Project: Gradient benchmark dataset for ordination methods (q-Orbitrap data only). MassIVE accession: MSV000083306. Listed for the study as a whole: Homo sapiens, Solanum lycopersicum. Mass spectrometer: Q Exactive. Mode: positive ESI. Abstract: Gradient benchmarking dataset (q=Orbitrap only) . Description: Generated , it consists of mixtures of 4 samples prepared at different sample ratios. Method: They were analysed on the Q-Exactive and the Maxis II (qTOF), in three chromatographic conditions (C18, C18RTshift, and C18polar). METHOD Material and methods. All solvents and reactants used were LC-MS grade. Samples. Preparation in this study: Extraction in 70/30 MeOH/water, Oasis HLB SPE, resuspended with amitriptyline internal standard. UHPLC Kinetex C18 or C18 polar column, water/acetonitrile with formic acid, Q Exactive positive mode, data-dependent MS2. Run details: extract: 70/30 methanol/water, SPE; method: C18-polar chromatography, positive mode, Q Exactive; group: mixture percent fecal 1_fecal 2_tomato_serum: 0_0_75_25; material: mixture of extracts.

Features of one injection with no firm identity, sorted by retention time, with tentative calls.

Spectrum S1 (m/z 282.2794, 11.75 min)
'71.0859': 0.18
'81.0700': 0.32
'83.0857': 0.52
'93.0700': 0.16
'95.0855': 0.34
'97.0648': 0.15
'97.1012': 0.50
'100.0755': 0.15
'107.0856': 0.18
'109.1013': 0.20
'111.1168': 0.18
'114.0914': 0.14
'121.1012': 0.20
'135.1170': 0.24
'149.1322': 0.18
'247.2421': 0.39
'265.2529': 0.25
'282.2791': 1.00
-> A weak lead: FA 18:1 amide, C18H35NO, [M+H]+. (p = 0.52).
Fragment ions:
282.2791 = C18H36NO+ (precursor)
265.2529 = C18H33O+
247.2421 = C18H31+
149.1322 = C11H17+
135.1170 = C10H15+
114.0914 = C6H12NO+
111.1168 = C8H15+
109.1013 = C8H13+
107.0856 = C8H11+
100.0755 = C5H10NO+
97.1012 = C7H13+
97.0648 = C6H9O+
95.0855 = C7H11+
93.0700 = C7H9+
83.0857 = C6H11+
81.0700 = C6H9+
71.0859 = C5H11+

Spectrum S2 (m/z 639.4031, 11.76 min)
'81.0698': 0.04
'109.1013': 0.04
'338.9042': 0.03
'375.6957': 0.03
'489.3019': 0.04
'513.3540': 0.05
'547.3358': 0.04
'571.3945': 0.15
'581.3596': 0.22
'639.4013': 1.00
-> By mass alone: 109.1013 C8H13+, 81.0698 C6H9+.

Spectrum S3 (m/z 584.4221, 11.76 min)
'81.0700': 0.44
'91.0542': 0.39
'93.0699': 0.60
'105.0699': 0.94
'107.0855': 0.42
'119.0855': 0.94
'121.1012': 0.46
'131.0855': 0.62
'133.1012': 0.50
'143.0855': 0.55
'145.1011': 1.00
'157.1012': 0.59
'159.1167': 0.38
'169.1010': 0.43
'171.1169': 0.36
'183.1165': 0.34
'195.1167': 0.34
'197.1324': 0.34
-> By mass alone: 171.1169 C13H15+, 169.1010 C13H13+, 159.1167 C12H15+, 157.1012 C12H13+, 145.1011 C11H13+, 143.0855 C11H11+, 133.1012 C10H13+, 131.0855 C10H11+, 119.0855 C9H11+, 107.0855 C8H11+, 105.0699 C8H9+, 93.0699 C7H9+, 91.0542 C7H7+, 81.0700 C6H9+. Ranked ion formulas (unconfirmed): C38H54N3O2+, score 0.24.
